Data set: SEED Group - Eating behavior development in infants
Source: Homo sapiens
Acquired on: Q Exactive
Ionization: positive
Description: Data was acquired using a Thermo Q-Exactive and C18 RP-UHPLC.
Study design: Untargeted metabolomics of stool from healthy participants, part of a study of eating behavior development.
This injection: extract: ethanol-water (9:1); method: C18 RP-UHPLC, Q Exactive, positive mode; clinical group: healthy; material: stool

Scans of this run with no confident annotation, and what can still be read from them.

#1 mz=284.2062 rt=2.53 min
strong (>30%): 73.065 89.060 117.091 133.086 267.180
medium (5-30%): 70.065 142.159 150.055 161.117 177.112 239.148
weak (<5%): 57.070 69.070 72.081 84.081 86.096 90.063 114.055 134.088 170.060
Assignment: [M+NH4]+ of C12H26O6; best candidate, uncertain: 3,6,9,12,15-Pentaoxaheptadecan-1-ol, CCOCCOCCOCCOCCOCCO. Likely class: Organooxygen compounds.
Chance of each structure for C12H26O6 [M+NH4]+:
  3,6,9,12,15-Pentaoxaheptadecan-1-ol, CCOCCOCCOCCOCCOCCO (61%)
  not listed (39%)
Assigned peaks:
  267.180 C12H27O6+ loss of NH3
  239.148 C10H23O6+ loss of C2H7N
  117.091 C6H13O2+
  89.060 C4H9O2+
  73.065 C4H9O+

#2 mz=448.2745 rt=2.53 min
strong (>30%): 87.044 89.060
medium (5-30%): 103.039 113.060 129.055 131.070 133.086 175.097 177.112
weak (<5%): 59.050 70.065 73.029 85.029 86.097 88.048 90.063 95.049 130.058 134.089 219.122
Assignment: Best ion formula, uncertain: C18H42NO11+.
Assigned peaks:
  177.112 C8H17O4+
  175.097 C8H15O4+
  131.070 C6H11O3+
  129.055 C6H9O3+
  113.060 C6H9O2+
  103.039 C4H7O3+
  95.049 C6H7O+
  89.060 C4H9O2+
  87.044 C4H7O2+
  73.029 C3H5O2+

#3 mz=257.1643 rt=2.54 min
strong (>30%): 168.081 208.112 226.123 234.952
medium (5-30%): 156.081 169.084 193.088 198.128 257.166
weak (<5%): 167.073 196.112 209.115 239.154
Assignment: [M+H]+ of C16H20N2O; best candidate, uncertain: Chanoclavine-I, CNC1Cc2c[nH]c3cccc(c23)C1C=C(C)CO. Likely class: Ergoline and derivatives.
Chance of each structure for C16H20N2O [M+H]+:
  Chanoclavine-I, CNC1Cc2c[nH]c3cccc(c23)C1C=C(C)CO (61%)
  CN1C(O)C2c3c[nH]c4cccc(c34)CC2C1(C)C (in silico) (5%)
  Fumigaclavine B, CC1CN(C)C2Cc3c[nH]c4cccc(c34)C2C1O (3%)
  not listed (31%)
Assigned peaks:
  257.166 C16H21N2O+ (precursor)
  239.154 C16H19N2+ loss of H2O
  226.123 C15H16NO+ loss of CH5N
  208.112 C15H14N+ loss of CH7NO
  198.128 C14H16N+ loss of C2H5NO
  196.112 C14H14N+ loss of C2H7NO
  168.081 C12H10N+ loss of C4H11NO
  156.081 C11H10N+

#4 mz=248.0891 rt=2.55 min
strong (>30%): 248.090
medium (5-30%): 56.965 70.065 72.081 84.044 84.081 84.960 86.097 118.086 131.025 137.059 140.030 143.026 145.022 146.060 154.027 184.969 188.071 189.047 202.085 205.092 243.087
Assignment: Best ion formula, uncertain: C11H15NNaO4+.

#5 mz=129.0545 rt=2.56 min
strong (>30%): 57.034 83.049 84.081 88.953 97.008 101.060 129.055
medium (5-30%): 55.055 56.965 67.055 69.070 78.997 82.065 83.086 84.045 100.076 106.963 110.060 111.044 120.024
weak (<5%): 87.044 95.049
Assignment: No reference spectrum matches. Formula: undetermined. Precursor loses H2O to 111.044, CO to 101.060, CH2O2 to 83.049, C2H2O3 to 55.055. Small ions: 101.060 C5H9O2+, 84.045 C4H6NO+, 83.049 C5H7O+, 69.070 C5H9+, 67.055 C5H7+, 57.034 C3H5O+, 55.055 C4H7+.

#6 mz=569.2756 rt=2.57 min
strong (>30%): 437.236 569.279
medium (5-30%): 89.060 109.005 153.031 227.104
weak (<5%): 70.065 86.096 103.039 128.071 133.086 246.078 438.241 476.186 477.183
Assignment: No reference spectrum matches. Formula: undetermined. Precursor loses C5H8O4 to 437.236. Small ions: 103.039 C4H7O3+, 89.060 C4H9O2+, 86.096 C5H12N+, 70.065 C4H8N+. Often a marker: 89.060 (polyethylene glycol unit); isomers are possible.

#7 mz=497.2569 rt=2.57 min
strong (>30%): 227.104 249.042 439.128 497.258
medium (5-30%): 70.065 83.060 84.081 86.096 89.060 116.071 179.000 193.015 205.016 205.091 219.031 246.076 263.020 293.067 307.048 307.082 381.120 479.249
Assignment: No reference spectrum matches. Formula: undetermined. Precursor loses H2O to 479.249. Small ions: 116.071 C5H10NO2+, 89.060 C4H9O2+, 86.096 C5H12N+, 84.081 C5H10N+, 83.060 C4H7N2+, 70.065 C4H8N+. Often a marker: 89.060 (polyethylene glycol unit), 84.081 (lysine or pipecolate immonium), 70.065 (proline immonium); isomers are possible.

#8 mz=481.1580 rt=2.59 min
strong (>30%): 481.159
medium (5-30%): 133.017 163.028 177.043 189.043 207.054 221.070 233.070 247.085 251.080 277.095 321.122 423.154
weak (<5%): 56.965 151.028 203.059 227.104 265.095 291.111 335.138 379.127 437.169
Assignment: Likely metal adduct ion.
